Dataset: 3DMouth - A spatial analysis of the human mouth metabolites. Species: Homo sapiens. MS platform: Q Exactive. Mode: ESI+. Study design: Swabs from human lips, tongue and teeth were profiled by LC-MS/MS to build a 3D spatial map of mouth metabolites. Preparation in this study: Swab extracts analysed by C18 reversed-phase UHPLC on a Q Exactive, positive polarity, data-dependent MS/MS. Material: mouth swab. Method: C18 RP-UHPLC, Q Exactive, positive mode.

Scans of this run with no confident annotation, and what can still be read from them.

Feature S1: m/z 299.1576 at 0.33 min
	299.1575,100 [C12H24N2NaO5+ precursor]
	281.1467,8 [C12H22N2NaO4+]
	250.1540,2
	216.1227,7
	202.1073,8
	198.1104,4 [C8H17NNaO3+]
	197.0978,9
	196.0943,76 [C8H15NNaO3+]
	193.1384,9
	171.1252,3
	170.0785,3
	159.0650,3
	143.0940,5
	125.0448,11 [C3H9O5+]
	124.0369,2
	123.1170,8 [C9H15+]
	123.0917,4 [C7H11N2+]
	102.0917,9 [C5H12NO+]
	81.0705,3 [C6H9+]
ID: Likely formula C12H24N2O5 ([M+Na]+, ion C12H24N2NaO5+). Likely class: Oxazinanes. This ion alone may not settle the call.

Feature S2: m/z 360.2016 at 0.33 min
	360.2014,95 [C17H30NO7+ precursor]
	261.1167,9
	260.1126,53 [C11H18NO6+]
	260.0875,4
	220.0814,15 [C8H14NO6+]
	203.0549,14 [C8H11O6+]
	123.1170,30 [C9H15+]
	103.0963,6
	102.0917,100 [C5H12NO+]
	99.0452,4 [C5H7O2+]
	85.0661,5 [C5H9O+]
	84.0822,7 [C5H10N+]
	81.0712,8 [C6H9+]
ID: Tentative composition C17H30NO7+. A better scan would help confirm this.

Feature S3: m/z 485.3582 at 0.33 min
	485.3582,100 [C26H49N2O6+ precursor]
	385.2763,8 [C25H37O3+]
	302.1963,14 [C15H28NO5+]
	202.1105,7
	185.1730,10
	184.1695,60 [C11H22NO+]
	128.1084,7 [C7H14NO+]
	123.1185,6 [C9H15+]
	103.0959,6
	102.0917,84 [C5H12NO+]
	90.9778,3
	84.0820,8 [C5H10N+]
ID: [M+H]+ of C26H48N2O6; a weak lead is CC1(C)CC(OC(=O)CCC(=O)OC2CC(C)(C)N(CCO)C(C)(C)C2)CC(C)(C)N1CCO or something close to it. Likely class: Piperidines.
Structure candidates for C26H48N2O6 [M+H]+, most likely first: CC1(C)CC(OC(=O)CCC(=O)OC2CC(C)(C)N(CCO)C(C)(C)C2)CC(C)(C)N1CCO: 30% | CCON1C(C)(C)CC(OC(=O)CCC(=O)OC2CC(C)(C)N(OCC)C(C)(C)C2)CC1(C)C: 5% | not listed: 65%

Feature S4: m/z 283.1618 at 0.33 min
	266.1563,10
	265.1545,15 [C12H22N2NaO3+]
	259.9088,10
	246.1926,16
	245.1900,81
	239.1520,55
	239.1297,10
	202.1103,11 [C9H16NO4+]
	181.1040,11
	180.1229,9 [C7H18NO4+]
	180.1020,100
	177.1141,12 [C8H17O4+]
	152.0704,11
	152.0581,19
	133.0878,48 [C6H13O3+]
	124.0379,36 [C4H7NNaO2+]
	114.0930,60 [C6H12NO+]
	110.0588,19 [C4H9NNaO+]
	92.0483,10
	89.0602,85 [C4H9O2+]
	84.9610,16
ID: Tentative composition C12H24N2NaO4+. This ion alone may not settle the call.

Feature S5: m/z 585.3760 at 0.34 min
	585.3752,100 [C30H53N2O9+ precursor]
	481.3232,3
	385.2732,10 [C20H37N2O5+]
	302.1992,4 [C15H28NO5+]
	285.1920,13
	284.1851,44 [C15H26NO4+]
	203.1128,4
	202.1073,61 [C9H16NO4+]
	184.1722,35 [C11H22NO+]
	166.1606,7 [C11H20N+]
	148.0153,3
	145.0507,5 [C6H9O4+]
	123.1173,24 [C9H15+]
	103.0963,3
	102.0917,82 [C5H12NO+]
	84.0814,21 [C5H10N+]
	81.0709,4 [C6H9+]
ID: Tentative composition C30H53N2O9+.
Structure candidates for C30H52N2O9 [M+H]+, most likely first: CC1(C)CC(OC(=O)CCC(=O)OC2CC(C)(C)N(CCOC(=O)CCC(=O)O)C(C)(C)C2)CC(C)(C)N1CCO (in silico): 10% | not listed: 90%

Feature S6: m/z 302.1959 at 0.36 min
	302.1958,100 [C15H28NO5+ precursor]
	258.1279,2
	216.1159,2
	203.1107,3
	202.1073,36 [C9H16NO4+]
	162.0761,9 [C6H12NO4+]
	145.0497,8 [C6H9O4+]
	128.1086,3
	124.1218,3
	123.1170,25 [C9H15+]
	114.0929,2
	103.0963,5
	102.0917,76 [C5H12NO+]
	84.0813,3 [C5H10N+]
	81.0705,5 [C6H9+]
ID: [M+H]+ of C15H27NO5; a weak lead is CC1(C)CC(OC(=O)CCC(=O)O)CC(C)(C)N1CCO or something close to it.
Structure candidates for C15H27NO5 [M+H]+, most likely first: CC1(C)CC(O)CC(C)(C)N1CCOC(=O)CCC(=O)O: 30% | CC1(C)CC(OC(=O)CCC(=O)O)CC(C)(C)N1CCO: 30% | not listed: 40%

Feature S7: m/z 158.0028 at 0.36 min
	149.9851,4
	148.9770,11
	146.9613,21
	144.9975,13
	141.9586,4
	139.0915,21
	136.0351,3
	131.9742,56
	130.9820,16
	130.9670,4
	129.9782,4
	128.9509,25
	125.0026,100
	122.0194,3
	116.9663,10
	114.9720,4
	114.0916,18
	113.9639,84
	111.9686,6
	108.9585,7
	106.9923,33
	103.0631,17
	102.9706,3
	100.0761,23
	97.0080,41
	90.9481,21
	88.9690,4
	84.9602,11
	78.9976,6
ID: Reads as inorganic or metal-containing ion.

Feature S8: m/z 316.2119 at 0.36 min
	217.1281,7
	216.1231,100 [C10H18NO4+]
	176.0941,24 [C7H14NO4+]
	160.0688,5
	159.0672,11 [C7H11O4+]
	123.1183,27 [C9H15+]
	102.0918,46 [C5H12NO+]
	101.8789,5
	85.0661,7 [C5H9O+]
	84.9611,7
	84.0818,7 [C5H10N+]
ID: Tentatively COC(=O)CCC(=O)OCCN1C(C)(C)CC(O)CC1(C)C (C16H29NO5, [M+H]+).
Structure candidates for C16H29NO5 [M+H]+, most likely first: COC(=O)CCC(=O)OCCN1C(C)(C)CC(O)CC1(C)C: 63% | C=C(CC(=O)OC)OOCCN1C(C)(C)CC(O)CC1(C)C: 6% | COC(=O)CCC(=O)OCCN1C(C)(C)CCC(O)C1(C)C: 3% | not listed: 28%

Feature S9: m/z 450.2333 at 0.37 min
	435.2198,4
	434.2100,23
	433.2063,82 [C20H33O10+]
	433.1500,4
	389.1805,12 [C18H29O9+]
	261.1365,3
	217.1070,19 [C10H17O5+]
	173.0808,21 [C8H13O4+]
	156.0738,9
	155.0702,100 [C8H11O3+]
	129.0563,3
	111.0457,12 [C6H7O2+]
	83.0505,3
ID: Likely 1,4,7,14,17,20-hexaoxacyclohexacosane-8,13,21,26-tetrone, O=C1CCCCC(=O)OCCOCCOC(=O)CCCCC(=O)OCCOCCO1 (C20H32O10, [M+NH4]+). Likely class: Carboxylic acids and derivatives.
Structure candidates for C20H32O10 [M+NH4]+, most likely first: 1,4,7,14,17,20-hexaoxacyclohexacosane-8,13,21,26-tetrone, O=C1CCCCC(=O)OCCOCCOC(=O)CCCCC(=O)OCCOCCO1: 74% | not listed: 26%

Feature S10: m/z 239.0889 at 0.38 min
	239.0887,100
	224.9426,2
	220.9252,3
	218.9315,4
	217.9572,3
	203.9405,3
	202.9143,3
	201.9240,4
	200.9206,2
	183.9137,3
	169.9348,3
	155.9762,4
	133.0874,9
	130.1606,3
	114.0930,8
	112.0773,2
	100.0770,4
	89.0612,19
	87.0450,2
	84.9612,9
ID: Reads as inorganic or metal-containing ion. A better scan would help confirm this.

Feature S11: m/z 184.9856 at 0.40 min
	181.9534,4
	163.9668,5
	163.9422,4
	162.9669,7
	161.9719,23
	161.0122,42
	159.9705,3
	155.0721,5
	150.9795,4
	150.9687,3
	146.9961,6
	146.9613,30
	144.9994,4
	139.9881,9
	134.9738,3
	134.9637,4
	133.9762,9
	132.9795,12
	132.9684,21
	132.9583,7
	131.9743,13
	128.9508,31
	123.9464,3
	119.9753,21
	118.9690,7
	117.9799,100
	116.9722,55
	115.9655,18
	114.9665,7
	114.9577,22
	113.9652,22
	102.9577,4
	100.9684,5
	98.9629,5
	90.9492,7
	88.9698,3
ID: Reads as inorganic or metal-containing ion.

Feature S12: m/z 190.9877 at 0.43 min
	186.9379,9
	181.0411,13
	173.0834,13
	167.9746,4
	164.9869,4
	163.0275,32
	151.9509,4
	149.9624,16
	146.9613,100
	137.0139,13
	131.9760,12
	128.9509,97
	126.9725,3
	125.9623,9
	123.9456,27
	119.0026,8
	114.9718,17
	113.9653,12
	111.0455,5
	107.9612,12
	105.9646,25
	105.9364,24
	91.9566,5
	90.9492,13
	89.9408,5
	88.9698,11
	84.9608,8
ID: Reads as inorganic or metal-containing ion.

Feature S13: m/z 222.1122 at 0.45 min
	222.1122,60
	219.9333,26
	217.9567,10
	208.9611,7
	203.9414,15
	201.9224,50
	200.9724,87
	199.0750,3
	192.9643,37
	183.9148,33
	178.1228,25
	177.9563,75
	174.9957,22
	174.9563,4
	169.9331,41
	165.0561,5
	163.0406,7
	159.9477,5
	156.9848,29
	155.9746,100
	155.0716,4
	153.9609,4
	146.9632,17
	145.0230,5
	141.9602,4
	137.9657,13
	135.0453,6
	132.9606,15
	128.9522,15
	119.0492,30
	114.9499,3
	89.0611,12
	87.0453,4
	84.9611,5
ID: Tentative composition C12H16NO3+. A better scan would help confirm this. Much of the strong signal is not assigned to this ion.

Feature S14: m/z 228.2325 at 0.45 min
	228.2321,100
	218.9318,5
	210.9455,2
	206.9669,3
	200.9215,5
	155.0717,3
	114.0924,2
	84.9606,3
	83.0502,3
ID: Reads as inorganic or metal-containing ion.

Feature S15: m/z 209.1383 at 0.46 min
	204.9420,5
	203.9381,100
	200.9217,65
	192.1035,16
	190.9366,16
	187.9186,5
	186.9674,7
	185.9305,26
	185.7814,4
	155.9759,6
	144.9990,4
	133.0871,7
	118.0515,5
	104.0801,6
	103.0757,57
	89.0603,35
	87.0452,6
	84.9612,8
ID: Composition C9H21O5+; not identified further. Much of the strong signal is not assigned to this ion.

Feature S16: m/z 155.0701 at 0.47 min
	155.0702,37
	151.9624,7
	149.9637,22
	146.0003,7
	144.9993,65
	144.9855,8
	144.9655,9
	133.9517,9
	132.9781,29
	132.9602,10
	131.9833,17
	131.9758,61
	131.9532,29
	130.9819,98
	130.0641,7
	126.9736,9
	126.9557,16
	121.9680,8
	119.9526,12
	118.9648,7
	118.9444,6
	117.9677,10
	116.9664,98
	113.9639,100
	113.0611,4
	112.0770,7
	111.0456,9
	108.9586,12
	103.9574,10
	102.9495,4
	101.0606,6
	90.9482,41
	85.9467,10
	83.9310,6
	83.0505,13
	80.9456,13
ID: Composition C8H11O3+; not identified further. A better scan would help confirm this. Much of the strong signal is not assigned to this ion.
